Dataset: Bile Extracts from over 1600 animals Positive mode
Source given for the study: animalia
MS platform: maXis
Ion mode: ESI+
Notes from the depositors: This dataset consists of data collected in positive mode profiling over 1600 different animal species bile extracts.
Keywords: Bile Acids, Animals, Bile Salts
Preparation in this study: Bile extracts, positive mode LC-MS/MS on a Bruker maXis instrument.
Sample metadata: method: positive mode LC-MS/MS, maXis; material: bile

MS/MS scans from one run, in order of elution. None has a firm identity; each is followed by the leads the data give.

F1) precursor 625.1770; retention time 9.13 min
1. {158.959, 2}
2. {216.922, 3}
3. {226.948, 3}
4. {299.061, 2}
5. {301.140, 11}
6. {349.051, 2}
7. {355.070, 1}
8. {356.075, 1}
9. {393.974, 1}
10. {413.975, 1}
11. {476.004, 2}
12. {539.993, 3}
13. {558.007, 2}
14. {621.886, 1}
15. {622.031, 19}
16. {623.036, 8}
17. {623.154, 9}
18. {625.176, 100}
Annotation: Tentative composition C28H33O16+. A better scan would help confirm this.

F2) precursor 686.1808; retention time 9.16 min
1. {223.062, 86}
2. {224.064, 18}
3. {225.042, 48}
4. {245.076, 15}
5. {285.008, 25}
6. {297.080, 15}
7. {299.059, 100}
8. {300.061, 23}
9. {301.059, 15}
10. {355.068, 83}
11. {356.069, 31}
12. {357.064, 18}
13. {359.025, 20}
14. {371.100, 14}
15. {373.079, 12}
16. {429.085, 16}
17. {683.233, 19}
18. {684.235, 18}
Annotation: Reads as siloxane background ion.

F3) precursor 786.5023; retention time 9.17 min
1. {120.964, 30}
2. {146.000, 9} C4H5NO3P+
3. {164.009, 83} C2H8NNaO4P+
4. {184.073, 98}
5. {226.953, 17}
6. {415.224, 13}
7. {543.498, 10}
8. {623.415, 9}
9. {623.497, 52}
10. {624.476, 14}
11. {645.482, 100}
12. {646.489, 48}
13. {647.482, 11}
14. {743.462, 46} C41H69NaO8P+ (C2H5N lost)
15. {744.468, 29}
16. {783.185, 26}
17. {784.195, 21}
18. {786.505, 26} C43H74NNaO8P+ precursor
Annotation: Ion formula C43H74NNaO8P+; adduct and structure open. Likely class: Glycerophospholipids.

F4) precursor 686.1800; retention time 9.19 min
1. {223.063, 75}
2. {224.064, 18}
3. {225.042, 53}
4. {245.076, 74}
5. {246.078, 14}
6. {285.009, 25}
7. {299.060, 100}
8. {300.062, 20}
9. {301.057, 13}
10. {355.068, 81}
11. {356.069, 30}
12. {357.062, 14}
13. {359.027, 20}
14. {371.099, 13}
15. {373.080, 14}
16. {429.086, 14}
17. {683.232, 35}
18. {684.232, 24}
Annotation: Reads as siloxane background ion.

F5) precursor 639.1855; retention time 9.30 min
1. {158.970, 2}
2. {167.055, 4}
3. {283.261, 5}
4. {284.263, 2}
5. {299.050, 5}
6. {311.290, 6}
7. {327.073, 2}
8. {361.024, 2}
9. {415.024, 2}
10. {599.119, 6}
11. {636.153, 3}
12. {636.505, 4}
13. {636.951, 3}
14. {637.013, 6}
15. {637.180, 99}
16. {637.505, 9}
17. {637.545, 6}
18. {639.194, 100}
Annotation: Tentative formulas, best first: C29H35O16+, score 0.21.

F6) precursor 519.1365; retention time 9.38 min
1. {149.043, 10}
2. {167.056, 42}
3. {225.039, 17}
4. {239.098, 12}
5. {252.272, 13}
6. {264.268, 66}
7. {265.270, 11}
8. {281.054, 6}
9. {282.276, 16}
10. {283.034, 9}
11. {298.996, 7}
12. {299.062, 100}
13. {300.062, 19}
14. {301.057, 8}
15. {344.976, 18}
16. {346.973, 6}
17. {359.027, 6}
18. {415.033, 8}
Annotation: Reads as siloxane background ion.

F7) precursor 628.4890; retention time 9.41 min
1. {191.033, 2}
2. {226.946, 1}
3. {301.139, 35} C16H22NaO4+
4. {302.138, 5}
5. {349.061, 4}
6. {559.371, 1}
7. {560.285, 2}
8. {560.382, 4}
9. {560.499, 100}
10. {561.504, 36}
11. {562.500, 6}
12. {625.512, 1}
13. {626.171, 2}
Annotation: Tentative composition C37H67NNaO5+. This ion alone may not settle the call.

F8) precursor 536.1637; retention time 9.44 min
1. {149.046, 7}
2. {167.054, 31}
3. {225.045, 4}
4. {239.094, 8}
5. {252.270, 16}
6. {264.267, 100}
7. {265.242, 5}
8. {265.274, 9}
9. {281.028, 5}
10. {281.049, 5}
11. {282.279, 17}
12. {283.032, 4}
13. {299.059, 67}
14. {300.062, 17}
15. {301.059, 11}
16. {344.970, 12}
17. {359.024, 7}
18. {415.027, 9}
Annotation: Reads as siloxane background ion. A better scan would help confirm this.

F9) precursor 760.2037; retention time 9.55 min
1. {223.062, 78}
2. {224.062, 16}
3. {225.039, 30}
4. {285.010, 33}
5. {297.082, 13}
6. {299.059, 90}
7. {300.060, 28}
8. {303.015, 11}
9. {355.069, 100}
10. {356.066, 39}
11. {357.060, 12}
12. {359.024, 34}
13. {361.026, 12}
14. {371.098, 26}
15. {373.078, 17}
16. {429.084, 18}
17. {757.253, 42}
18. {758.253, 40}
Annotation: Reads as siloxane background ion.

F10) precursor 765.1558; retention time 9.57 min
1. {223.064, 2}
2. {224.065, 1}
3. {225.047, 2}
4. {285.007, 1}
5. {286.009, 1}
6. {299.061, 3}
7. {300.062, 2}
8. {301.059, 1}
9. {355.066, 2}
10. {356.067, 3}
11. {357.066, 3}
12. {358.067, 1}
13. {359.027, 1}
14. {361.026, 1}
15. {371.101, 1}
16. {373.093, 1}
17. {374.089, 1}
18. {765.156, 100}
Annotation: Reads as siloxane background ion. A better scan would help confirm this.

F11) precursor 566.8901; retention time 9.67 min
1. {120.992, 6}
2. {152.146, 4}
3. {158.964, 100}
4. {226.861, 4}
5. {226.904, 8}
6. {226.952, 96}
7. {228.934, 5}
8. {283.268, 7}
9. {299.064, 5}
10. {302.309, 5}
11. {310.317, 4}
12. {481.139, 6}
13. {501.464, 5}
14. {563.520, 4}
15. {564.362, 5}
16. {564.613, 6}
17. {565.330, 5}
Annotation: Probably not a sample metabolite as such: salt cluster ion, C8O8F12Na5+.

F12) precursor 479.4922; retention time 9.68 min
1. {134.998, 2}
2. {152.128, 2}
3. {158.967, 4}
4. {162.027, 1}
5. {186.221, 62} C12H28N+
6. {187.227, 9}
7. {200.950, 2}
8. {203.167, 2}
9. {206.890, 1}
10. {216.922, 3}
11. {226.952, 2}
12. {229.214, 3}
13. {268.298, 100} C18H38N+
14. {269.302, 20}
15. {270.303, 3}
16. {476.457, 4}
17. {477.456, 2}
18. {479.490, 72} C31H63N2O+ precursor
Annotation: Likely formula C31H62N2O ([M+H]+, ion C31H63N2O+). A better scan would help confirm this.
Candidates for C31H62N2O [M+H]+, with the chance of each: CCCCCCCCC=CCCCCCCCCNC(=O)NCCCCCCCCCCCC (in silico), p=0.17 | something else, p=0.83

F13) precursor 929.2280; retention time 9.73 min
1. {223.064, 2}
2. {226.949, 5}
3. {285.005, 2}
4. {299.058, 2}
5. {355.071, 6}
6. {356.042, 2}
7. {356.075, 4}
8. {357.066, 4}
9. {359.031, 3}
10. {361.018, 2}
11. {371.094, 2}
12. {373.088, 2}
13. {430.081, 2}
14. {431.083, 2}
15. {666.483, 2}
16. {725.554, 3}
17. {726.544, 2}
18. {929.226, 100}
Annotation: Reads as siloxane background ion. A better scan would help confirm this.

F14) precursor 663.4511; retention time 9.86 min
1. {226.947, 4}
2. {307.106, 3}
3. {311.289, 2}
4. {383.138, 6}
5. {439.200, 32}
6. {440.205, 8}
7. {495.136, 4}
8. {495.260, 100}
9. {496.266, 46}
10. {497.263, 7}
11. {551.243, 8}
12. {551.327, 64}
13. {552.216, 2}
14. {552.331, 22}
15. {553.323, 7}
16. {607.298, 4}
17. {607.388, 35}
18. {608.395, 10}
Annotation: Ion formula C42H64O4P+; adduct and structure open. Much of the strong signal is not assigned to this ion.

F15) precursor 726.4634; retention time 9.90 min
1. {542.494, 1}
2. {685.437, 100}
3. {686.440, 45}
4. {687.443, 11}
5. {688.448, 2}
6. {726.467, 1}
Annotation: Tentative formulas, best first: C35H68NO14+, score 0.17.

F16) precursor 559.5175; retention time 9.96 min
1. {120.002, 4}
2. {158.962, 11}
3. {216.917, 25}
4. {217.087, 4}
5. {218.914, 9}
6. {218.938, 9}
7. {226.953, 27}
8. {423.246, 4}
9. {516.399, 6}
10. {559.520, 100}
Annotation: Reads as inorganic or metal-containing ion.

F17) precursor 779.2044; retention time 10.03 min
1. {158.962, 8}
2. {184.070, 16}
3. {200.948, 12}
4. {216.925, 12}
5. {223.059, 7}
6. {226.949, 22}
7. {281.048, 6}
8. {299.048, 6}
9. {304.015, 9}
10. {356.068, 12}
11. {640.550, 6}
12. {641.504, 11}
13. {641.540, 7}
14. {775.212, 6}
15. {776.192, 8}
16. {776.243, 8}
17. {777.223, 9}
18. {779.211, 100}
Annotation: Reads as siloxane background ion. A better scan would help confirm this.

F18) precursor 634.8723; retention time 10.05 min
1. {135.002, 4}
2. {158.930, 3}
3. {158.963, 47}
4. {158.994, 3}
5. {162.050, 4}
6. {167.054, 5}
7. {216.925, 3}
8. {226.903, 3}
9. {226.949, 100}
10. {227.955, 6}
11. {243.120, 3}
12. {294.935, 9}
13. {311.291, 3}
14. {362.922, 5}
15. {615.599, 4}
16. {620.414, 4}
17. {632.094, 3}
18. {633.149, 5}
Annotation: Reads as inorganic or metal-containing ion.

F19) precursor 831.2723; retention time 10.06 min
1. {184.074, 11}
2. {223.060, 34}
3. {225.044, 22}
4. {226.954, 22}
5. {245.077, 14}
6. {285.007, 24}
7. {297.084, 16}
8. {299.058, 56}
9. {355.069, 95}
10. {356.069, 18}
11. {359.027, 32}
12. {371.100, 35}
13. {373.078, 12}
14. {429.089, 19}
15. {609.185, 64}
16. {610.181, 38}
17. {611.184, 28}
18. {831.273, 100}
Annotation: Reads as siloxane background ion.

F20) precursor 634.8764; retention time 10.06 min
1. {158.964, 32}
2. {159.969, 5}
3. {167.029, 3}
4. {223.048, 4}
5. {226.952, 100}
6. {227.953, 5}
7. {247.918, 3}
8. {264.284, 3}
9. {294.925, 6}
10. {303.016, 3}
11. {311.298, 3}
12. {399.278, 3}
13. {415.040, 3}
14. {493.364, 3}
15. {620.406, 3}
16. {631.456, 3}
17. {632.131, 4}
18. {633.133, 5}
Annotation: Reads as inorganic or metal-containing ion.

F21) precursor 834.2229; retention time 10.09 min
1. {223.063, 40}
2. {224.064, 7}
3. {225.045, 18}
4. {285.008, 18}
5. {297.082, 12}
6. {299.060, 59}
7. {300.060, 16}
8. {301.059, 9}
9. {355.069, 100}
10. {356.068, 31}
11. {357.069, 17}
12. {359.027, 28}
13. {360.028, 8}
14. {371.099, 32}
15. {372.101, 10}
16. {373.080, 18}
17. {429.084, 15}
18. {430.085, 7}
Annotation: Reads as siloxane background ion.

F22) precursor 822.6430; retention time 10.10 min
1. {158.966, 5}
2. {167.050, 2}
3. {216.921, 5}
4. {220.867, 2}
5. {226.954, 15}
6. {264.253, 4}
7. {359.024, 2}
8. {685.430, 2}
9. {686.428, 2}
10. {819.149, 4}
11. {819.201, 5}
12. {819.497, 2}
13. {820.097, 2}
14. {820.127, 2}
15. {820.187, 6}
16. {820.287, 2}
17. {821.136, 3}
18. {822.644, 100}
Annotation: Tentative composition C46H89NNaO9+. A better scan would help confirm this.

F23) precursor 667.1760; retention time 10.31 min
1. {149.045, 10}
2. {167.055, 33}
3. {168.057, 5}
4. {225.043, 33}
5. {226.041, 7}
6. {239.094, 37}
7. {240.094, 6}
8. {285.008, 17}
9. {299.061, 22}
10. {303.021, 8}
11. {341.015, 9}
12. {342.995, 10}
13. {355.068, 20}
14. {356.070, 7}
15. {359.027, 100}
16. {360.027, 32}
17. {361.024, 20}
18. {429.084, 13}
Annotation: Reads as siloxane background ion.

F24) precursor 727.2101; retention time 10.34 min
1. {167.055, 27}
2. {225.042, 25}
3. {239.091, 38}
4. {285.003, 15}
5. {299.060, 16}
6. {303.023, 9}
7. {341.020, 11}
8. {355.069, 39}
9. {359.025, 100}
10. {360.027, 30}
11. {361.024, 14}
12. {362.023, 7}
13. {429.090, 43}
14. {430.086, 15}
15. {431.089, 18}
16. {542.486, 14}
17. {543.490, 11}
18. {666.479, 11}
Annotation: Reads as siloxane background ion. A better scan would help confirm this.

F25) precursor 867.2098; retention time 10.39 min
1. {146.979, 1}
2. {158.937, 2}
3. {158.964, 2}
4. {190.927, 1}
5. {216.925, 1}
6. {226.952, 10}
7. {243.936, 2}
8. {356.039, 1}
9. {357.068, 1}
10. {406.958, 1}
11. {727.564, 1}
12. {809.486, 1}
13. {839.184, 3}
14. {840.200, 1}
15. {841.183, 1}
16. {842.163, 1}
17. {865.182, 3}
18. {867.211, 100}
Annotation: Precursor loses HCN to 840.200, C2H4 to 839.184.
